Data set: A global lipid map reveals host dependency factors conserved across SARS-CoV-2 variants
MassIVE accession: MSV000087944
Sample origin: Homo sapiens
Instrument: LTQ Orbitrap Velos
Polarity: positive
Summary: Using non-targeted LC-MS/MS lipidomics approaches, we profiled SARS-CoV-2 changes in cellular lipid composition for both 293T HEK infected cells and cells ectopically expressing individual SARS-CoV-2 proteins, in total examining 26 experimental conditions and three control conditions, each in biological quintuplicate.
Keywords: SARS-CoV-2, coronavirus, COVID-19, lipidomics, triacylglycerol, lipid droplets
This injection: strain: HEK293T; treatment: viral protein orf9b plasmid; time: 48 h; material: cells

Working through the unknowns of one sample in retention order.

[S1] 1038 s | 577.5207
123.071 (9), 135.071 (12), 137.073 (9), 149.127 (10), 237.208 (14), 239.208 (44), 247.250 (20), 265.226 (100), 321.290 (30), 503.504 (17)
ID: Composition C37H69O4+; not identified further. A better scan would help confirm this. Some main peaks are unassigned, so the spectrum may be mixed.

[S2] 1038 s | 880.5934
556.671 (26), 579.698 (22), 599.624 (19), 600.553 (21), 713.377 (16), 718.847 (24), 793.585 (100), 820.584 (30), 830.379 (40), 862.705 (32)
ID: Best ion formula, uncertain: C45H87NO13P+. A better scan would help confirm this.

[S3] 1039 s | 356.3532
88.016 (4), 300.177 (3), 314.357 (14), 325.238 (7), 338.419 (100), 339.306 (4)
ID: Composition C22H46NO2+; not identified further. A better scan would help confirm this. Some main peaks are unassigned, so the spectrum may be mixed.

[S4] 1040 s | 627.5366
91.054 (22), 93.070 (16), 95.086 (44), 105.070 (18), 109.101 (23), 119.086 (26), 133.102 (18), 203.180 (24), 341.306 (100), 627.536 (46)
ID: Best ion formula, uncertain: C41H71O4+.
Annotated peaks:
627.536: C41H71O4+ precursor
341.306: C21H41O3+
203.180: C15H23+
133.102: C10H13+
119.086: C9H11+
109.101: C8H13+
105.070: C8H9+
95.086: C7H11+
93.070: C7H9+
91.054: C7H7+

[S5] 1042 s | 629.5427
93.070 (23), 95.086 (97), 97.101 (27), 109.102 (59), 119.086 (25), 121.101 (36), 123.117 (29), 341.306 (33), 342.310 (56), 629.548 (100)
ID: By mass alone: 123.117 C9H15+, 121.101 C9H13+, 119.086 C9H11+, 109.102 C8H13+, 97.101 C7H13+, 95.086 C7H11+, 93.070 C7H9+.

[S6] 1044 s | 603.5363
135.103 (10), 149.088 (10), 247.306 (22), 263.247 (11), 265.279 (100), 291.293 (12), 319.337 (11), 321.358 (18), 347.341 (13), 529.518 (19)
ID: Composition C39H71O4+; not identified further. A better scan would help confirm this. Some main peaks are unassigned, so the spectrum may be mixed.

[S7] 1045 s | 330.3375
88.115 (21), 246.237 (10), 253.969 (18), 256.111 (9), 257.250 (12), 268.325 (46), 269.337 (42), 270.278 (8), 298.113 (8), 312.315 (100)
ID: Best ion formula, uncertain: C20H44NO2+. Some main peaks are unassigned, so the spectrum may be mixed.

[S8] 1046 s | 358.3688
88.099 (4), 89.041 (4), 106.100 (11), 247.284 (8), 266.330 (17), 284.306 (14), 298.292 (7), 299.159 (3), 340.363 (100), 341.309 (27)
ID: Best ion formula, uncertain: C22H48NO2+.
